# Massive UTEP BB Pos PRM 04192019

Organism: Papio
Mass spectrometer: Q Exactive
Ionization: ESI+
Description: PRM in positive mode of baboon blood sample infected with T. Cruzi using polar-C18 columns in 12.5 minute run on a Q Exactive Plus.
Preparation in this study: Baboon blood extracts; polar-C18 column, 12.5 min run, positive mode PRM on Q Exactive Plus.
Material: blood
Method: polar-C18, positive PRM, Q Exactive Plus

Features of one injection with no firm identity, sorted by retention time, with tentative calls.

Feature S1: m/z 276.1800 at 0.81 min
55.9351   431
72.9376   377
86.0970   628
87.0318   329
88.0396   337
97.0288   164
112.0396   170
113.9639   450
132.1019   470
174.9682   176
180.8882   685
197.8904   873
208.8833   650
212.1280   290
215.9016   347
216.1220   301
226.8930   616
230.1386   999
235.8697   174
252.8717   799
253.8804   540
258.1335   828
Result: Likely inorganic or metal-containing ion. This scan alone may not settle the call.

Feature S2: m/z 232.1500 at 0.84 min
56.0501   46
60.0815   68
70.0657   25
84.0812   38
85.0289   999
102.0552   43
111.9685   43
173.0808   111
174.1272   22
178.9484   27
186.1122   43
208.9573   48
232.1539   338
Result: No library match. No confident formula. Small ions: 60.0815 C3H10N+.

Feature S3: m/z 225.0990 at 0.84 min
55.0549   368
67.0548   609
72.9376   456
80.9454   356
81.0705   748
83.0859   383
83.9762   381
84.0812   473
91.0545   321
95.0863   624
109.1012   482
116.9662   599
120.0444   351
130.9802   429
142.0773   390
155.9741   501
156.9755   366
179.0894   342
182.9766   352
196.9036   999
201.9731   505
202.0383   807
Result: Likely inorganic or metal-containing ion. This scan alone may not settle the call.

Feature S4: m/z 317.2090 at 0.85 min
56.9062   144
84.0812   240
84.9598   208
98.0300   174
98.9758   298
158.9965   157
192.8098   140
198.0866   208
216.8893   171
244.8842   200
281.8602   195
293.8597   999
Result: Best ion formula, uncertain: C15H29N2O5+. This scan alone may not settle the call.

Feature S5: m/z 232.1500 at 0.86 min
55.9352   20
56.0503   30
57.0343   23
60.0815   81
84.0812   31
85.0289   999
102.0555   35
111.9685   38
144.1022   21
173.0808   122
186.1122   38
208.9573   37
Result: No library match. No confident formula. Small ions: 60.0815 C3H10N+.

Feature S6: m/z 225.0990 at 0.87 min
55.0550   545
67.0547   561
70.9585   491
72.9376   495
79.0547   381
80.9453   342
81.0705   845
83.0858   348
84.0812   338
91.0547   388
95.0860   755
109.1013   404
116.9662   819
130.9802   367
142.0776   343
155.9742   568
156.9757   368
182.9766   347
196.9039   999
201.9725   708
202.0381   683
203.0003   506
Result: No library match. No confident formula. Neutral losses: C2H8NO4P to 84.0812. Small ions: 109.1013 C8H13+, 95.0860 C7H11+, 91.0547 C7H7+, 84.0812 C5H10N+, 83.0858 C6H11+, 81.0705 C6H9+, 79.0547 C6H7+, 67.0547 C5H7+, 55.0550 C4H7+.

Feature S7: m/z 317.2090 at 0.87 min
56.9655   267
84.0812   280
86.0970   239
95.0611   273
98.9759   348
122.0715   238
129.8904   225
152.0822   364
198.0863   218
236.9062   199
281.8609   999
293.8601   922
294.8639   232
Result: Best ion formula, uncertain: C15H29N2O5+. This scan alone may not settle the call.

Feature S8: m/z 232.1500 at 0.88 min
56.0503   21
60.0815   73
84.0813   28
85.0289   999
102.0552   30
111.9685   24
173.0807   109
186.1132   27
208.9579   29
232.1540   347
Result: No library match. No confident formula. Small ions: 60.0815 C3H10N+.

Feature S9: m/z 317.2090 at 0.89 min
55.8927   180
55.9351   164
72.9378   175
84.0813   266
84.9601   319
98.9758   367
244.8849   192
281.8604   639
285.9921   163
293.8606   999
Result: Best ion formula, uncertain: C15H29N2O5+. This scan alone may not settle the call.

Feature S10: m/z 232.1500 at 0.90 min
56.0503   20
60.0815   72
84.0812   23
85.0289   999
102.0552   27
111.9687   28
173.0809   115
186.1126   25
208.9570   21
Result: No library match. No confident formula. Small ions: 60.0815 C3H10N+.

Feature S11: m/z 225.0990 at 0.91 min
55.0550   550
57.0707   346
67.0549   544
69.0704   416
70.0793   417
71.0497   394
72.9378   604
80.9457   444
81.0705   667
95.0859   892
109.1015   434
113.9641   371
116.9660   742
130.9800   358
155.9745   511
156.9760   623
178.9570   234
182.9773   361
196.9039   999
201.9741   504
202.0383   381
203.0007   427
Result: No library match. No confident formula. Small ions: 109.1015 C8H13+, 95.0859 C7H11+, 81.0705 C6H9+, 69.0704 C5H9+, 67.0549 C5H7+, 57.0707 C4H9+, 55.0550 C4H7+.

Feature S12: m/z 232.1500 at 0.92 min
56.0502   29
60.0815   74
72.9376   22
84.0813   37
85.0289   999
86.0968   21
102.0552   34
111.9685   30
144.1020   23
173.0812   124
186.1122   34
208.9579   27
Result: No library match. No confident formula. Small ions: 60.0815 C3H10N+.

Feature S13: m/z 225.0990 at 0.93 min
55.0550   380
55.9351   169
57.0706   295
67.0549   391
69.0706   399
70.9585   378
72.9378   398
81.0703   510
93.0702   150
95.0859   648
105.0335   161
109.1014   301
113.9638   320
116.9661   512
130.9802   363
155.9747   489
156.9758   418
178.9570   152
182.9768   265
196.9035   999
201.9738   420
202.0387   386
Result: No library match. No confident formula. Small ions: 109.1014 C8H13+, 95.0859 C7H11+, 93.0702 C7H9+, 81.0703 C6H9+, 69.0706 C5H9+, 67.0549 C5H7+, 57.0706 C4H9+, 55.0550 C4H7+.

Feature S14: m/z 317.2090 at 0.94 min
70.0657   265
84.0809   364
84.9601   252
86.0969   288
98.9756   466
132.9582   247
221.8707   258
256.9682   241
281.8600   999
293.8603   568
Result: Best ion formula, uncertain: C15H29N2O5+. This scan alone may not settle the call.

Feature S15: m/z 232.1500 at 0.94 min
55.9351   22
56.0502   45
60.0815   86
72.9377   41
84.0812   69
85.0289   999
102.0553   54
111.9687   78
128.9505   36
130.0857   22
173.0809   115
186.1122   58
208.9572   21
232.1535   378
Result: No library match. No confident formula. Small ions: 84.0812 C5H10N+, 60.0815 C3H10N+.

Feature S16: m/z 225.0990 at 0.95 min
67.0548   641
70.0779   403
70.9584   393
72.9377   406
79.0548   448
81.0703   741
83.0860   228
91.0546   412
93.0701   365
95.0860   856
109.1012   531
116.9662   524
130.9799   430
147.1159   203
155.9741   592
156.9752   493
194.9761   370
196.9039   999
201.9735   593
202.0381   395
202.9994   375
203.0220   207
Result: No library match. No confident formula. Small ions: 95.0860 C7H11+, 93.0701 C7H9+, 91.0546 C7H7+, 83.0860 C6H11+, 81.0703 C6H9+, 79.0548 C6H7+, 67.0548 C5H7+.

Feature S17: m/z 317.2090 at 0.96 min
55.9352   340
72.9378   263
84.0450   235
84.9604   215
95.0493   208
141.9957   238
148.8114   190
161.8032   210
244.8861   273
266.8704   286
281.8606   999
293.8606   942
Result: Best ion formula, uncertain: C15H29N2O5+. This scan alone may not settle the call.

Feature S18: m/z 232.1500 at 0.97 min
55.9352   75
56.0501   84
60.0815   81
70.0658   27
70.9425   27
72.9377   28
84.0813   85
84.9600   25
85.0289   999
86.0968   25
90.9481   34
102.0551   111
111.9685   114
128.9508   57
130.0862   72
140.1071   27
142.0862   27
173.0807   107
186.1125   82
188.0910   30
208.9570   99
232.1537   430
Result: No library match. No confident formula. Small ions: 84.0813 C5H10N+, 60.0815 C3H10N+, 56.0501 C3H6N+.

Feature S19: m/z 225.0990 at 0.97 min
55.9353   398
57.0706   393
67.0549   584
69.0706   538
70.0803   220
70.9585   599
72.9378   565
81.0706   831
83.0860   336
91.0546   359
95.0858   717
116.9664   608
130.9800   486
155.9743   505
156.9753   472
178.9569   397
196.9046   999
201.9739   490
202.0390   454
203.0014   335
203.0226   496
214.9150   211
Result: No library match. No confident formula. Small ions: 95.0858 C7H11+, 91.0546 C7H7+, 83.0860 C6H11+, 81.0706 C6H9+, 69.0706 C5H9+, 67.0549 C5H7+, 57.0706 C4H9+.

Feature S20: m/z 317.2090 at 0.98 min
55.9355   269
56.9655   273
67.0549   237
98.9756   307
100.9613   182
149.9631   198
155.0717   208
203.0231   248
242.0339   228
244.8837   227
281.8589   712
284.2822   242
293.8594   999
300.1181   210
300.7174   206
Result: Best ion formula, uncertain: C15H29N2O5+. This scan alone may not settle the call.

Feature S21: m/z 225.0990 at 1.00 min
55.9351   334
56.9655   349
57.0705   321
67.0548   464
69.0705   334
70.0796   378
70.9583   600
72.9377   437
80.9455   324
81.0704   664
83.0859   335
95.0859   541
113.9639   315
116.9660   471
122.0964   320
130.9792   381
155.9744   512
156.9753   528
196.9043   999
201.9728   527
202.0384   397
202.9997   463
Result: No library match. No confident formula. Small ions: 95.0859 C7H11+, 83.0859 C6H11+, 81.0704 C6H9+, 69.0705 C5H9+, 67.0548 C5H7+, 57.0705 C4H9+.

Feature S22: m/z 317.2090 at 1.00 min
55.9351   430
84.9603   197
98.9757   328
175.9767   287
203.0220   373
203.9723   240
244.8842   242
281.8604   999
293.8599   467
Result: Best ion formula, uncertain: C15H29N2O5+. This scan alone may not settle the call.
